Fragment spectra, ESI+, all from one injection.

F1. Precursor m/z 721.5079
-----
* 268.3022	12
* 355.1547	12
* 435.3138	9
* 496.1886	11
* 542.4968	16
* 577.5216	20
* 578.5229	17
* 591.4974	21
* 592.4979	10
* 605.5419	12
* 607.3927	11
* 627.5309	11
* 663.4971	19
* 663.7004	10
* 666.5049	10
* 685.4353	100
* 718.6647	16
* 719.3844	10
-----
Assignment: Tentative composition C44H70N2O4P+. Another ion of the same compound would help confirm this. Retention time: 777 s.

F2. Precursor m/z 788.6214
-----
* 86.0992	14
* 183.1013	11 <C10H15O3+>
* 184.0711	100
* 185.0788	25 <C9H13O4+>
* 222.0035	16
* 244.1989	11
* 286.0410	12
* 292.9443	11
* 382.8133	13
* 462.3375	13
* 522.3239	14
* 526.6945	13
* 603.5164	12
* 605.5464	43 <C39H73O4+ (loss of C5H14NO4P)>
* 606.5443	33 <C38H72NO4+ (loss of C6H15O4P)>
* 649.5156	11 <C36H74O7P+ (loss of C8H13NO)>
* 664.4651	13
* 673.0811	16
-----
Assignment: Tentative composition C44H87NO8P+. A better scan would help confirm this. Retention time: 806 s.

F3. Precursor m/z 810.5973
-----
* 86.0919	6
* 105.0666	6
* 105.1420	7
* 142.1216	5 <C8H16NO+>
* 146.9808	7
* 147.0070	6
* 184.0719	100
* 185.0729	11
* 207.9986	43 <C5H7NO6P+>
* 327.2232	5
* 538.2366	5
* 603.5250	8
* 605.5563	9 <C36H78O4P+>
* 625.6300	6 <C44H81O+ (loss of C2H4NO7P)>
* 627.5239	10
* 751.5170	9
* 753.5389	7 <C43H78O8P+ (loss of C3H7N)>
* 808.5754	9
-----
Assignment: Likely the lipid PC 38:4 (C46H84NO8P, [M+H]+). Retention time: 797 s.

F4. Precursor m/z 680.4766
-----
* 133.0906	16
* 190.0193	14
* 250.8918	15
* 264.2672	18 <C18H34N+>
* 396.4006	15
* 439.1965	16
* 440.2006	21 <C25H31NO4P+>
* 495.2647	100 <C30H40O4P+ (loss of C12H27N)>
* 496.2698	38
* 551.3269	81 <C34H48O4P+ (loss of C8H19N)>
* 552.3288	56
* 607.3840	89 <C38H56O4P+ (loss of C4H11N)>
* 608.3893	45 <C37H55NO4P+ (loss of C5H12)>
* 663.4495	77 <C42H64O4P+ (loss of NH3)>
* 664.4606	35
* 677.4178	19
* 678.3987	18
* 678.5066	16
-----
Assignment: Tentative composition C42H67NO4P+. Class: Organic phosphoric acids and derivatives. Retention time: 773 s.

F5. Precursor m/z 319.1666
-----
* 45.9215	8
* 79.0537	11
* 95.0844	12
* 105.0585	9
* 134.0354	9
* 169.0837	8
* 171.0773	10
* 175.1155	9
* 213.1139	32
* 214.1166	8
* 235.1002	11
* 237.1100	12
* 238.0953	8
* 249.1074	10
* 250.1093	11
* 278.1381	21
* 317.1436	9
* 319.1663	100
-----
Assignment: Fragments with one fitting formula: 79.0537 C6H7+. Tentative formulas, best first: C17H23N2O4+, score 0.14. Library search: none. Retention time: 791 s.

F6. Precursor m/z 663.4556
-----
* 81.0675	11
* 87.0417	16
* 264.2669	16
* 282.2794	12
* 383.1450	11
* 439.2031	10 <C26H32O4P+>
* 495.2662	100 <C30H40O4P+ (loss of C12H24)>
* 496.2681	29
* 551.3293	79 <C34H48O4P+ (loss of C8H16)>
* 551.3881	14
* 552.3353	30
* 592.5029	12
* 607.3912	35 <C38H56O4P+ (loss of C4H8)>
* 608.3987	17
* 660.5247	15
* 660.6378	12
* 661.5399	32
* 661.6418	12
-----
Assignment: Tentatively Tris(2,4-di-tert-butylphenyl)phosphate, CC(C)(C)c1ccc(OP(=O)(Oc2ccc(C(C)(C)C)cc2C(C)(C)C)Oc2ccc(C(C)(C)C)cc2C(C)(C)C)c(C(C)(C)C)c1 or a related isomer (C42H63O4P, [M+H]+). Retention time: 777 s.
Structure candidates for C42H63O4P [M+H]+, most likely first: Tris(2,4-di-tert-butylphenyl)phosphate, CC(C)(C)c1ccc(OP(=O)(Oc2ccc(C(C)(C)C)cc2C(C)(C)C)Oc2ccc(C(C)(C)C)cc2C(C)(C)C)c(C(C)(C)C)c1 (0.43) | tris(2,6-ditert-butylphenyl) phosphate, CC(C)(C)c1cccc(C(C)(C)C)c1OP(=O)(Oc1c(C(C)(C)C)cccc1C(C)(C)C)Oc1c(C(C)(C)C)cccc1C(C)(C)C (0.10) | tris(2,5-ditert-butylphenyl) phosphate, CC(C)(C)c1ccc(C(C)(C)C)c(OP(=O)(Oc2cc(C(C)(C)C)ccc2C(C)(C)C)Oc2cc(C(C)(C)C)ccc2C(C)(C)C)c1 (0.04) | tris(2,3-ditert-butylphenyl) phosphate, CC(C)(C)c1cccc(OP(=O)(Oc2cccc(C(C)(C)C)c2C(C)(C)C)Oc2cccc(C(C)(C)C)c2C(C)(C)C)c1C(C)(C)C (0.03) | not listed (0.40)

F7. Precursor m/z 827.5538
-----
* 110.0950	13 <C7H12N+>
* 124.0816	15
* 125.0663	12
* 125.8374	12
* 162.1034	25
* 163.0947	29 <C7H15O4+>
* 165.1094	100
* 166.0975	87
* 167.0955	35
* 168.1125	25
* 184.0691	21
* 255.0146	13
* 264.2666	40 <C18H34N+>
* 305.9742	17
* 630.6177	14 <C42H80NO2+ (loss of C2NO8P)>
* 631.6099	22 <C41H79N2O2+ (loss of C3HO8P)>
* 810.6415	15
* 810.6779	14
-----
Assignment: Tentative composition C44H80N2O10P+. Retention time: 788 s.

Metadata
Organism listed for the study: Homo sapiens
Instrument: maXis
Preparation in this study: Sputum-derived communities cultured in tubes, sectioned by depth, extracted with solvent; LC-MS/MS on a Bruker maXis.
Material: sputum culture section
Treatment: tobramycin
Dataset: 3D WinCF Tubes
Tags: cystic fibrosis
Accession: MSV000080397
